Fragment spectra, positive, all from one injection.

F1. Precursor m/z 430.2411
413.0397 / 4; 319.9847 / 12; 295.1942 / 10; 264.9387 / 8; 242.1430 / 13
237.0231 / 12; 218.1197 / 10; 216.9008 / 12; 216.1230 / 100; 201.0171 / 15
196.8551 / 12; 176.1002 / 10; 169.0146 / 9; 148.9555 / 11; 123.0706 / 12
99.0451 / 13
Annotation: Likely COC(=O)CCC(=O)OCCN1C(C)(C)CC(OC(=O)CCC(=O)OC)CC1(C)C (C21H35NO8, [M+H]+). A better scan would help confirm this. RT 3.3 min.
Structure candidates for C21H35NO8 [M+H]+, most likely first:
COC(=O)CCC(=O)OCCN1C(C)(C)CC(OC(=O)CCC(=O)OC)CC1(C)C 0.73
none of these 0.27
Peaks:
216.1230 = C10H18NO4+
169.0146 = C7H5O5+
99.0451 = C5H7O2+

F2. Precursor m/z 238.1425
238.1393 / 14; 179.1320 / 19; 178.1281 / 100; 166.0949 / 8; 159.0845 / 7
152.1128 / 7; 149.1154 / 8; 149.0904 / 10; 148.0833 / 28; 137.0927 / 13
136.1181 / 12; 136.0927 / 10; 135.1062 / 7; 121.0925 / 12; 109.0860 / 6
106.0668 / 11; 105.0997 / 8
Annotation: Composition C13H20NO3+; not identified further. A better scan would help confirm this. Much of the strong signal is not assigned to this ion. RT 4.6 min.

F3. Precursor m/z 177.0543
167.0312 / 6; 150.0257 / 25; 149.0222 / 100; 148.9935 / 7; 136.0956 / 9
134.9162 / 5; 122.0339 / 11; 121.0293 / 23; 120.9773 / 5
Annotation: Composition C10H9O3+; not identified further. A better scan would help confirm this. RT 4.9 min.
Structure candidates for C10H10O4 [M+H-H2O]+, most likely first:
Monoethyl phthalate, CCOC(=O)c1ccccc1C(=O)O 0.32
none of these 0.68
Peaks:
149.0222 = C8H5O3+
121.0293 = C7H5O2+

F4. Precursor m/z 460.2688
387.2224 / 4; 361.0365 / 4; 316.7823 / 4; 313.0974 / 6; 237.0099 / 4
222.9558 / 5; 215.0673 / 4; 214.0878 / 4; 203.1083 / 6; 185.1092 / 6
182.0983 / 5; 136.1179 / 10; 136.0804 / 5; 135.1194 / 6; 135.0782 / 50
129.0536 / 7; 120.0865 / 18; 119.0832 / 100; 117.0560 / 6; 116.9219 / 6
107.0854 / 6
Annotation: Composition C26H38NO6+; not identified further. A better scan would help confirm this. Much of the strong signal is not assigned to this ion. RT 5.4 min.

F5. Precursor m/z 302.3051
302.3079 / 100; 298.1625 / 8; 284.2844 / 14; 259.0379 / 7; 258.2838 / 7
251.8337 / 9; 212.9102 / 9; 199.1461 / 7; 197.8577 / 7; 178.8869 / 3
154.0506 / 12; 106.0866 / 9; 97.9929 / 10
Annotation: Composition C18H40NO2+; not identified further. RT 5.5 min.

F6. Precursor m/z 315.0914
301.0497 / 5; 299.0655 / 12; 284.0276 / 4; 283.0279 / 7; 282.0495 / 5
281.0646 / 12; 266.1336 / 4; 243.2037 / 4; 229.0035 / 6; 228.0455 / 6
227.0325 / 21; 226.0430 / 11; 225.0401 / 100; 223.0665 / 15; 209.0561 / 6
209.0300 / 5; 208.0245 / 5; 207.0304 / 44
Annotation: Likely siloxane background ion. A better scan would help confirm this. RT 5.7 min.

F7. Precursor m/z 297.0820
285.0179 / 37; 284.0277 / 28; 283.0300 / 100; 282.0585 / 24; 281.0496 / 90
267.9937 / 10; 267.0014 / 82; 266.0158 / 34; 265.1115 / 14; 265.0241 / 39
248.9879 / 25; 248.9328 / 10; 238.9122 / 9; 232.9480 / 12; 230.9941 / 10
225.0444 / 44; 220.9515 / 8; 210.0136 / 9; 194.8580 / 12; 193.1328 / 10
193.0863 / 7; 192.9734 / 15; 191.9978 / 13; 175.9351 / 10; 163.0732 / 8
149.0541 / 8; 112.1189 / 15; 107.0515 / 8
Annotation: Likely siloxane background ion. A better scan would help confirm this. RT 5.7 min.

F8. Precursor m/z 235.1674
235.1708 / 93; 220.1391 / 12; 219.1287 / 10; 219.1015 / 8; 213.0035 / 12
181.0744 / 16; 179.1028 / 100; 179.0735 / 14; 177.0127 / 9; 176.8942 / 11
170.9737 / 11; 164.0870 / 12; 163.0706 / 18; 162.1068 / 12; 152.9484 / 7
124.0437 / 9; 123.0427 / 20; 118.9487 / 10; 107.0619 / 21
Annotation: Composition C15H23O2+; not identified further. A better scan would help confirm this. Much of the strong signal is not assigned to this ion. RT 6.1 min.

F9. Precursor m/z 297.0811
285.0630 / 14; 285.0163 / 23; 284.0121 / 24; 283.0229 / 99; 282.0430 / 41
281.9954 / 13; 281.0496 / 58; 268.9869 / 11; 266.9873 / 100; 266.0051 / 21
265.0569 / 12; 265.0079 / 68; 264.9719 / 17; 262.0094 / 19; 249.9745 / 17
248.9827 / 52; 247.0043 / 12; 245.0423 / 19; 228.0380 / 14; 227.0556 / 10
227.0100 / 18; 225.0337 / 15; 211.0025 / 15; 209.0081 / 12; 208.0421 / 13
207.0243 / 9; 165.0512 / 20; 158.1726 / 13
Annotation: Likely siloxane background ion. A better scan would help confirm this. RT 6.5 min.

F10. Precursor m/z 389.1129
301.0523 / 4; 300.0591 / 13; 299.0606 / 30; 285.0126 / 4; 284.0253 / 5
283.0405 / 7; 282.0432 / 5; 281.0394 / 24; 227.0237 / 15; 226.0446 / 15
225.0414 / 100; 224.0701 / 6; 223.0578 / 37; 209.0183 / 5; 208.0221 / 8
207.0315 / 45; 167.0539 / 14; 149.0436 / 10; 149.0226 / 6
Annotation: Ion formula probably C20H16F3N2O3+. A better scan would help confirm this. RT 6.5 min.
Peaks:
299.0606 = C16H9F2N2O2+
281.0394 = C17H7F2O2+
149.0226 = C8H5O3+

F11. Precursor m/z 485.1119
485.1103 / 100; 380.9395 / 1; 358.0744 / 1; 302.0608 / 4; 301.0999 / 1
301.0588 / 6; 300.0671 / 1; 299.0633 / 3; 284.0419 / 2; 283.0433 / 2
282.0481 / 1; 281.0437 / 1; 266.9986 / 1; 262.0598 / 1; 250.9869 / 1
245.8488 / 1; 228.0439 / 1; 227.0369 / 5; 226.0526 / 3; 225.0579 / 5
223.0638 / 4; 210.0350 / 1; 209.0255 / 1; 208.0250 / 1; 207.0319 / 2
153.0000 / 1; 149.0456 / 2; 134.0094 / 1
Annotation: Ion formula probably C23H21F3N2NaO3S+. This ion alone may not settle the call. RT 7.2 min.
Peaks:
485.1103 = precursor
225.0579 = C11H13O3S+
153.0000 = C7H5O2S+

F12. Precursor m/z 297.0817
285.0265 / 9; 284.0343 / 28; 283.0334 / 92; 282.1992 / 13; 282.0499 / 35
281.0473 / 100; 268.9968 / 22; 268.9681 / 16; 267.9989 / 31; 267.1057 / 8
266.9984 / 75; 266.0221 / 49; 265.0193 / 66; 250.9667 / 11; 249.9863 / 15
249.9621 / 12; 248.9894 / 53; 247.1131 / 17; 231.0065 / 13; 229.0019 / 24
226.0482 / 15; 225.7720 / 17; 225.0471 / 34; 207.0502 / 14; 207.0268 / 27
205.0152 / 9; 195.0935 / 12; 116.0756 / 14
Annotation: Likely siloxane background ion. A better scan would help confirm this. RT 7.2 min.

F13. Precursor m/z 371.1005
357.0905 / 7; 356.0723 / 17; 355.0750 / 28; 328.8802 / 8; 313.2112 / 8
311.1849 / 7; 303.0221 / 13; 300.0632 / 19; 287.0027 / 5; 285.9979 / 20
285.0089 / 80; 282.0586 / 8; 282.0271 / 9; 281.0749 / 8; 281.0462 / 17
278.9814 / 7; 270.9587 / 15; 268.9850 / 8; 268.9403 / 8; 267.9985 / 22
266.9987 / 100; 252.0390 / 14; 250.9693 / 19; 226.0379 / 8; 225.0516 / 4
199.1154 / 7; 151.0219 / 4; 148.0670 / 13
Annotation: Likely siloxane background ion. A better scan would help confirm this. RT 7.2 min.

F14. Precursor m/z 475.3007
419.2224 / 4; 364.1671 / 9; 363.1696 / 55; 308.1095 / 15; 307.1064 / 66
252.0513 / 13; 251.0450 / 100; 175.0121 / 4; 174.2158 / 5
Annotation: Ion C28H44O4P+, likely [M+H]+ of C28H43O4P; structure open. Likely class: Organic phosphoric acids and derivatives. A better scan would help confirm this. RT 7.2 min.
Structure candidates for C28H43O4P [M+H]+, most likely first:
bis(2,4-ditert-butylphenyl) hydrogen phosphate, CC(C)(C)c1ccc(OP(=O)(O)Oc2ccc(C(C)(C)C)cc2C(C)(C)C)c(C(C)(C)C)c1 0.30
bis(2,6-ditert-butylphenyl) hydrogen phosphate, CC(C)(C)c1cccc(C(C)(C)C)c1OP(=O)(O)Oc1c(C(C)(C)C)cccc1C(C)(C)C 0.06
CC(C)(C)CC(C)(C)c1ccc(OP(=O)(O)Oc2ccc(C(C)(C)CC(C)(C)C)cc2)cc1 0.03
bis(3,5-ditert-butylphenyl) hydrogen phosphate, CC(C)(C)c1cc(OP(=O)(O)Oc2cc(C(C)(C)C)cc(C(C)(C)C)c2)cc(C(C)(C)C)c1 0.03
none of these 0.58
Peaks:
363.1696 = C20H28O4P+
251.0450 = C12H12O4P+

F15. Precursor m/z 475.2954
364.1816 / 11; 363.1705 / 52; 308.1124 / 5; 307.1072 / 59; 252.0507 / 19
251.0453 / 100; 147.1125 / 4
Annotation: Ion C28H44O4P+, likely [M+H]+ of C28H43O4P; structure open. RT 7.2 min.
Structure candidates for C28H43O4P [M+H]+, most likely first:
bis(2,4-ditert-butylphenyl) hydrogen phosphate, CC(C)(C)c1ccc(OP(=O)(O)Oc2ccc(C(C)(C)C)cc2C(C)(C)C)c(C(C)(C)C)c1 0.30
bis(2,6-ditert-butylphenyl) hydrogen phosphate, CC(C)(C)c1cccc(C(C)(C)C)c1OP(=O)(O)Oc1c(C(C)(C)C)cccc1C(C)(C)C 0.07
CC(C)(C)CC(C)(C)c1ccc(OP(=O)(O)Oc2ccc(C(C)(C)CC(C)(C)C)cc2)cc1 0.04
bis(3,5-ditert-butylphenyl) hydrogen phosphate, CC(C)(C)c1cc(OP(=O)(O)Oc2cc(C(C)(C)C)cc(C(C)(C)C)c2)cc(C(C)(C)C)c1 0.03
none of these 0.56
Peaks:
363.1705 = C20H28O4P+
307.1072 = C16H20O4P+
251.0453 = C12H12O4P+

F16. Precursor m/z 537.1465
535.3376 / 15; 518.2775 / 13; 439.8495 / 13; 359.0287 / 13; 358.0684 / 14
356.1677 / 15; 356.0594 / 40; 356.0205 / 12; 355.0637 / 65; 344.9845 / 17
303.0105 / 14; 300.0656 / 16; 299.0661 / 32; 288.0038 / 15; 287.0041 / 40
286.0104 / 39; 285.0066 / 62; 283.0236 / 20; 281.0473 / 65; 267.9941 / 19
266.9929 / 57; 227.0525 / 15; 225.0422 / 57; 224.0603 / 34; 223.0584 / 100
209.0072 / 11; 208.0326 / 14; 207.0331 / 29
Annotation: Likely siloxane background ion. A better scan would help confirm this. RT 7.8 min.

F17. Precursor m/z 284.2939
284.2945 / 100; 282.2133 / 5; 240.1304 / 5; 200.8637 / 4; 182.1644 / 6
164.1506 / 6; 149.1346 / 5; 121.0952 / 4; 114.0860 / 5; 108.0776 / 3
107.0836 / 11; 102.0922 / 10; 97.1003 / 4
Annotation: Ion C18H38NO+, likely [M+H]+ of C18H37NO; structure open. RT 7.8 min.

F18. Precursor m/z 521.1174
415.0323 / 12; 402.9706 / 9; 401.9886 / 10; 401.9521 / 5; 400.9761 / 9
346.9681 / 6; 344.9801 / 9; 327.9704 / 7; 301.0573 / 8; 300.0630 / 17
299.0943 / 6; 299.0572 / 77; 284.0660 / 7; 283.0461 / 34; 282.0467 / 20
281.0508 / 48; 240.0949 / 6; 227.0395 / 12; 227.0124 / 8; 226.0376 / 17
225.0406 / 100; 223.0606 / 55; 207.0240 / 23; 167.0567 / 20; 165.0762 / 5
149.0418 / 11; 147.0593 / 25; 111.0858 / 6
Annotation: Likely siloxane background ion. A better scan would help confirm this. RT 8.5 min.

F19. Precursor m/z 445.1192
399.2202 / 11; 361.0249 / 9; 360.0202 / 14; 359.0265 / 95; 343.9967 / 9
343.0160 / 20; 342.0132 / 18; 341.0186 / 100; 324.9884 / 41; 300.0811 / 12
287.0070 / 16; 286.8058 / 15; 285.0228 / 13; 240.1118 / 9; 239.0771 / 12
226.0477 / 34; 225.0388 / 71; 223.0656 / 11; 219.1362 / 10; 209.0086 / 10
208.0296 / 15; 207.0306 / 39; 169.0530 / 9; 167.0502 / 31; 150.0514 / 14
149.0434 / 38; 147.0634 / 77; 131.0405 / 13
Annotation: Likely siloxane background ion. A better scan would help confirm this. RT 8.7 min.

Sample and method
Sample origin: Oculina patagonica
Instrument: maXis
This injection: setting: 20 °C; method: C18 reversed phase, ESI positive, maXis Q-TOF; material: coral tissue; treatment: V. mediterranei alone in membrane
Project: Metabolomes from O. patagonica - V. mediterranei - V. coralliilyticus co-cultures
